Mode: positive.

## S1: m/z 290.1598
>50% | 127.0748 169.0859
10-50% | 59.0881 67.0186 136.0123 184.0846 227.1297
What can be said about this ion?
Composition C13H24NO6+; not identified further. This scan alone may not settle the call. (p = 0.90) The spectrum may be mixed. It comes off at 6.0 min. Energy setting: 30.
Peaks: 67.0186 C4H3O+; 127.0748 C7H11O2+; 169.0859 C9H13O3+

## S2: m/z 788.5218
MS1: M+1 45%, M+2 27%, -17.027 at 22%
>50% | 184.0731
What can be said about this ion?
Tentative composition C45H75NO8P+. Likely class: Glycerophospholipids. (p = 0.82). It comes off at 6.0 min. Energy setting: 30.
Peaks: 184.0731 C5H15NO4P+

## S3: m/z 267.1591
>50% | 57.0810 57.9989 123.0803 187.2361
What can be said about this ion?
Tentative composition C15H23O4+. Some main peaks are unassigned, so the spectrum may be mixed. The spectrum may be mixed. It comes off at 6.0 min. Energy setting: 30.

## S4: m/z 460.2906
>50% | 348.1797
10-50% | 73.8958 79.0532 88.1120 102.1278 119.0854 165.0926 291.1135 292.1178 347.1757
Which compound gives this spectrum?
By mass alone: 119.0854 C9H11+, 102.1278 C6H16N+, 88.1120 C5H14N+. The spectrum may be mixed. It comes off at 6.0 min. Energy setting: 30.

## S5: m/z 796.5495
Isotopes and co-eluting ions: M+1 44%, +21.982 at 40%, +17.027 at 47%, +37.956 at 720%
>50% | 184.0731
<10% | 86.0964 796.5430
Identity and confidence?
Likely formula C44H78NO9P ([M+H]+, ion C44H79NO9P+). Likely class: Glycerophospholipids. (p = 0.85). It comes off at 6.0 min. Energy setting: 30.
Peaks: 86.0964 C5H12N+; 184.0731 C5H15NO4P+; 796.5430 C44H79NO9P+ (precursor)

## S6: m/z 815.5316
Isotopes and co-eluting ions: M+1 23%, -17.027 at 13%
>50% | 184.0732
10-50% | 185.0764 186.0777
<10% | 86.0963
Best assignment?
Tentative composition C46H76N2O8P+. Another ion of the same compound would help confirm this. (p = 0.68). It comes off at 6.0 min. Energy setting: 30.
Peaks: 86.0963 C5H12N+; 184.0732 C5H15NO4P+

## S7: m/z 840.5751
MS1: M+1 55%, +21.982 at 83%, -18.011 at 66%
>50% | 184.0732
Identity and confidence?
Tentative composition C46H83NO10P+. Likely class: Glycerophospholipids. (p = 0.81). It comes off at 6.0 min. Energy setting: 30.
Chance of each structure for C46H83NO10P [M+H]+: CCCCCC=CCC1OC1CCCCCCCC(=O)OC(COC(=O)CCCCCCCCCCc1oc(CCC)c(C)c1C)COP(=O)(O)OCC[N+](C)(C)C: 4%; CCCCCC=CCC1OC1CCCCCCCC(=O)OC(COC(=O)CCCCCCCCc1oc(CCCCC)c(C)c1C)COP(=O)(O)OCC[N+](C)(C)C: 4%; CCCCCC=CCC1OC1CCCCCCCC(=O)OCC(COP(=O)(O)OCC[N+](C)(C)C)OC(=O)CCCCCCCCCCc1oc(CCC)c(C)c1C: 4%; CCCCCC1OC1CC=CCCCCCCCC(=O)OCC(COP(=O)(O)OCC[N+](C)(C)C)OC(=O)CCCCCCCCCCc1oc(CCC)c(C)c1C: 3%; none of these: 85%
Peaks: 184.0732 C5H15NO4P+

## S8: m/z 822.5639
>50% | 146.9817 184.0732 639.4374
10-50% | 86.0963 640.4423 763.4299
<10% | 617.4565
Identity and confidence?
A weak lead: PC 38:6;O, C46H80NO9P, [M+H]+. This spectrum alone may not be enough to confirm it. (p = 0.56) The spectrum may be mixed. It comes off at 6.0 min. Energy setting: 30.
Peaks: 86.0963 C5H12N+; 184.0732 C5H15NO4P+; 639.4374 C36H64O7P+

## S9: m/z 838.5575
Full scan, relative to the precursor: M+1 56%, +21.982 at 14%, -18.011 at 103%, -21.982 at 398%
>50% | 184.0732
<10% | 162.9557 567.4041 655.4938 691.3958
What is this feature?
Tentative composition C44H82NNaO10P+. Likely class: Glycerophospholipids. Another ion of the same compound would help confirm this. (p = 0.87). It comes off at 6.0 min. Energy setting: 30.
Peaks: 655.4938 C41H67O6+

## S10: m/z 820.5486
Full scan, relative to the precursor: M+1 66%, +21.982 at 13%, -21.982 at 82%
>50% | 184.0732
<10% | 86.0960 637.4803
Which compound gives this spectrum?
Likely the lipid PC 38:7;O (C46H78NO9P, [M+H]+). (p = 0.88). It comes off at 6.0 min. Energy setting: 30.
Peaks: 86.0960 C5H12N+; 184.0732 C5H15NO4P+

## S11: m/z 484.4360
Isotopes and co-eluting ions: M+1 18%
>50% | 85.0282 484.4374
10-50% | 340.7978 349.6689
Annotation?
Tentative composition C29H58NO4+. (p = 0.72). It comes off at 6.0 min. Energy setting: 30.
Peaks: 85.0282 C4H5O2+; 484.4374 C29H58NO4+ (precursor)

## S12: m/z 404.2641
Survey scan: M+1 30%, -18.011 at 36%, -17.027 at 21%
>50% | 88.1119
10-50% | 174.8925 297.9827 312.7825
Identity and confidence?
Tentative composition C20H38NO7+. This scan alone may not settle the call. Some main peaks are unassigned, so the spectrum may be mixed. It comes off at 6.0 min. Energy setting: 30.

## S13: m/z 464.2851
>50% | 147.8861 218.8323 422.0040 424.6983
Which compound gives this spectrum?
Tentative composition C22H42NO9+. Another ion of the same compound would help confirm this. Some main peaks are unassigned, so the spectrum may be mixed. The spectrum may be mixed. It comes off at 6.0 min. Energy setting: 30.

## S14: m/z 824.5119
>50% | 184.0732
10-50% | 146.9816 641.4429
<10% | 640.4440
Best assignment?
Tentative composition C46H74NNaO8P+. What was isolated is the M+2 isotope of that ion. (p = 0.54) The spectrum may be mixed. It comes off at 6.0 min. Energy setting: 30.

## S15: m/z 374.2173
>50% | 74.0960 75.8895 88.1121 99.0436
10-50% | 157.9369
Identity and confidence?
Tentative composition C18H32NO7+. This scan alone may not settle the call. (p = 0.84) The spectrum may be mixed. It comes off at 6.0 min. Energy setting: 30.
Peaks: 74.0960 C4H12N+; 88.1121 C5H14N+; 99.0436 C5H7O2+

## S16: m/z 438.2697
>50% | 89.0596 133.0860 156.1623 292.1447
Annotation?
Tentative composition C20H40NO9+. This scan alone may not settle the call. (p = 0.82) The spectrum may be mixed. It comes off at 6.0 min. Energy setting: 30.
Peaks: 89.0596 C4H9O2+; 133.0860 C6H13O3+

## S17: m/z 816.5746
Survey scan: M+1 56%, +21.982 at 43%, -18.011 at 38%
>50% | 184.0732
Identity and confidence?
Likely the lipid PC 36:3;O2 (C44H82NO10P, [M+H]+). (p = 0.79). It comes off at 6.0 min. Energy setting: 30.
Peaks: 184.0732 C5H15NO4P+

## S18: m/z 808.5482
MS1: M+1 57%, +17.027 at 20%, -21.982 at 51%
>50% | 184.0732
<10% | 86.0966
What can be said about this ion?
Tentative composition C45H79NO9P+. It comes off at 6.1 min. Energy setting: 30.
Peaks: 86.0966 C5H12N+; 184.0732 C5H15NO4P+

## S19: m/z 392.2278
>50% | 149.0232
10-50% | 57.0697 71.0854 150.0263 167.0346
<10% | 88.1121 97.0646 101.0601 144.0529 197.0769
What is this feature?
Tentative composition C18H34NO8+. Another ion of the same compound would help confirm this. (p = 0.74) The spectrum may be mixed. It comes off at 6.1 min. Energy setting: 30.
Peaks: 57.0697 C4H9+; 71.0854 C5H11+; 88.1121 C5H14N+; 97.0646 C6H9O+; 101.0601 C5H9O2+; 149.0232 C8H5O3+; 167.0346 C8H7O4+

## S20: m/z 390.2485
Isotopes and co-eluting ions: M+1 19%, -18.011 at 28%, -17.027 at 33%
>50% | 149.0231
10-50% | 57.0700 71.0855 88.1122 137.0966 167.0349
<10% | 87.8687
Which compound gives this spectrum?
By mass alone: 88.1122 C5H14N+, 71.0855 C5H11+, 57.0700 C4H9+. It comes off at 6.1 min. Energy setting: 30.

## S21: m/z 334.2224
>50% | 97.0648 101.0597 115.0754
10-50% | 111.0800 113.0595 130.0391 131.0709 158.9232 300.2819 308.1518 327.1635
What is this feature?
Likely formula C16H28O6 ([M+NH4]+, ion C16H32NO6+). (p = 0.72) The spectrum may be mixed. It comes off at 6.1 min. Energy setting: 30.
Peaks: 97.0648 C6H9O+; 101.0597 C5H9O2+; 111.0800 C7H11O+; 113.0595 C6H9O2+; 115.0754 C6H11O2+; 131.0709 C6H11O3+

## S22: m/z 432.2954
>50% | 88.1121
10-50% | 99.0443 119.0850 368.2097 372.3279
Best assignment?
Tentative composition C22H42NO7+. This scan alone may not settle the call. (p = 0.71) The spectrum may be mixed. It comes off at 6.1 min. Energy setting: 30.
Peaks: 88.1121 C5H14N+; 99.0443 C5H7O2+; 119.0850 C9H11+

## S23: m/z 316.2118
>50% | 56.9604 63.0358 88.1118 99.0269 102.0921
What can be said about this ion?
Tentative composition C16H30NO5+. Some main peaks are unassigned, so the spectrum may be mixed. The spectrum may be mixed. It comes off at 6.1 min. Energy setting: 30.

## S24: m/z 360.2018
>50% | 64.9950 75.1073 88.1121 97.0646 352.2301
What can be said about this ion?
Tentative composition C17H30NO7+. Another ion of the same compound would help confirm this. Some main peaks are unassigned, so the spectrum may be mixed. The spectrum may be mixed. It comes off at 6.1 min. Energy setting: 30.

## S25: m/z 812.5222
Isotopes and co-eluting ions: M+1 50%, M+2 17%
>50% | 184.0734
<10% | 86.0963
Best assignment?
Tentative composition C47H75NO8P+. It comes off at 6.1 min. Energy setting: 30.
Peaks: 86.0963 C5H12N+; 184.0734 C5H15NO4P+

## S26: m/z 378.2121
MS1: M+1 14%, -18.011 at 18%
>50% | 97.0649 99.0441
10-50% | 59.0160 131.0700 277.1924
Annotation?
Likely formula C17H28O8 ([M+NH4]+, ion C17H32NO8+). This scan alone may not settle the call. (p = 0.79). It comes off at 6.1 min. Energy setting: 30.
Peaks: 97.0649 C6H9O+; 99.0441 C5H7O2+; 131.0700 C6H11O3+

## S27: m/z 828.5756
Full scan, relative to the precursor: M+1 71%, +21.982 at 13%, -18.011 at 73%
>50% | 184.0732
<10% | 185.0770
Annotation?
Tentative composition C45H83NO10P+. (p = 0.53). It comes off at 6.1 min. Energy setting: 30.
Peaks: 184.0732 C5H15NO4P+

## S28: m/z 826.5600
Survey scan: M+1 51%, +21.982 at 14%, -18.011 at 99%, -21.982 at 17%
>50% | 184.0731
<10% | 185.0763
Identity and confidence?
Tentative composition C45H81NO10P+. Likely class: Glycerophospholipids. (p = 0.73). It comes off at 6.1 min. Energy setting: 30.
Chance of each structure for C45H80NO10P [M+H]+: CCCCCCCCCCCCCCCCC(=O)OCC(COP(=O)([O-])OCC[N+](C)(C)C)OC(=O)CCCC=CCC1C=CC(=O)C1C=CC(O)CCCCC: 13%; CCCCCCCCCCCCCCCCC(=O)OC(COC(=O)CCCC=CCC1C=CC(=O)C1C=CC(O)CCCCC)COP(=O)([O-])OCC[N+](C)(C)C: 7%; none of these: 80%
Peaks: 184.0731 C5H15NO4P+

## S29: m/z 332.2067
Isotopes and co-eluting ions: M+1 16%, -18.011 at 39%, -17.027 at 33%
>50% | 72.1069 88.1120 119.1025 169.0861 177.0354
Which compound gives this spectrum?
Tentative composition C16H30NO6+. This scan alone may not settle the call. Some main peaks are unassigned, so the spectrum may be mixed. It comes off at 6.1 min. Energy setting: 30.

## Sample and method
Source: Caenorhabditis elegans
Acquired on: Thermo Orbitrap ID-X Tribrid
Sample: medium: NGM plates with OP50, 51 mM NaCl; genotype: wild type; method: positive mode lipidomics, C18; material: whole worms (day 1 adults); time: day 1 adult; chromatography: Reversed phase; Thermo Accucore Vanquish C18+ UHPLC (100 x 2.1mm, 1.5um)
Project: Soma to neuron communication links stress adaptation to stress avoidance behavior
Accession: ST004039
